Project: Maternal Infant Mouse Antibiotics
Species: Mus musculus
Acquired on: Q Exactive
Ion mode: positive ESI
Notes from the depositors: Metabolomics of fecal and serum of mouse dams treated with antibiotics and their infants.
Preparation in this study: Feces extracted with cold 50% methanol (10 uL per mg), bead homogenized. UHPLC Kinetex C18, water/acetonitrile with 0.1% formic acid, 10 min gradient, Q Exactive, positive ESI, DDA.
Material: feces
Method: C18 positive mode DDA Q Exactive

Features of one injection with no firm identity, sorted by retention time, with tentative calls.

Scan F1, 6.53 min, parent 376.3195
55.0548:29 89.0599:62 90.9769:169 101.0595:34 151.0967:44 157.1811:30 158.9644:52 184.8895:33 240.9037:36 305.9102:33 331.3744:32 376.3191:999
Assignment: Ion formula C22H43NNaO2+; adduct and structure open. Another ion of the same compound would help confirm this.

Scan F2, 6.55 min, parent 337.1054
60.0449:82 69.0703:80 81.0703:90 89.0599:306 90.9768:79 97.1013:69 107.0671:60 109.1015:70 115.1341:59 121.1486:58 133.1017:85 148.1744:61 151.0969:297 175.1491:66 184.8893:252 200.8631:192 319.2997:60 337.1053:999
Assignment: Best ion formula, uncertain: C18H18NaO5+. This scan alone may not settle the call.

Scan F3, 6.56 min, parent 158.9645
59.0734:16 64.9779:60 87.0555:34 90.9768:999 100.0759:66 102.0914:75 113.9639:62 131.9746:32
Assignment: Reads as inorganic or metal-containing ion. (p = 0.80)

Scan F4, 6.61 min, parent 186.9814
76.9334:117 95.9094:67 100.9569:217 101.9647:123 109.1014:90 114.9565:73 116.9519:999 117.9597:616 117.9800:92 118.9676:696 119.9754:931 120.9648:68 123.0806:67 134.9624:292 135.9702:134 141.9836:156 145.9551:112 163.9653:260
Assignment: Reads as inorganic or metal-containing ion. (p = 0.80)

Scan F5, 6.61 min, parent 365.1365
57.0704:36 73.0288:51[C3H5O2+] 80.9482:95 89.0599:815 90.0633:53 90.9769:73 107.0707:38 133.0862:136 151.0968:999[C6H15O4+] 152.1001:104 173.1810:36 184.8892:207 260.9362:34 287.1311:32 365.1367:324[precursor]
Assignment: Tentatively Di(propylene glycol) dibenzoate, CC(COCC(C)OC(=O)c1ccccc1)OC(=O)c1ccccc1 (C20H22O5, [M+Na]+). Class: Benzene and substituted derivatives. Another ion of the same compound would help confirm this. (p = 0.57)

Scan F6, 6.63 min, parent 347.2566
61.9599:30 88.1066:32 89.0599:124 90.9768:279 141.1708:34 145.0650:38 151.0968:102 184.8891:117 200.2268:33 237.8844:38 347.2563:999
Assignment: Ion formula C20H36NaO3+; adduct and structure open. Another ion of the same compound would help confirm this.

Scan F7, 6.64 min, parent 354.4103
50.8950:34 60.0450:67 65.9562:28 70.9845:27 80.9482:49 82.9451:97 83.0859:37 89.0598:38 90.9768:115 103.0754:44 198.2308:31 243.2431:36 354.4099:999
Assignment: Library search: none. No formula scored well. Low-mass fragments fit 103.0754 C5H11O2+, 89.0598 C4H9O2+, 83.0859 C6H11+, 60.0450 C2H6NO+. Commonly read as 89.0598 (polyethylene glycol unit), though other structures fit.

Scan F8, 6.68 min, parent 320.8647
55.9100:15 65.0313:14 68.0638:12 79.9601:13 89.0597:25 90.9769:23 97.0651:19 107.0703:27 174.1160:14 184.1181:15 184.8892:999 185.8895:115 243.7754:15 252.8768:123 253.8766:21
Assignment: Reads as inorganic or metal-containing ion. (p = 0.80)
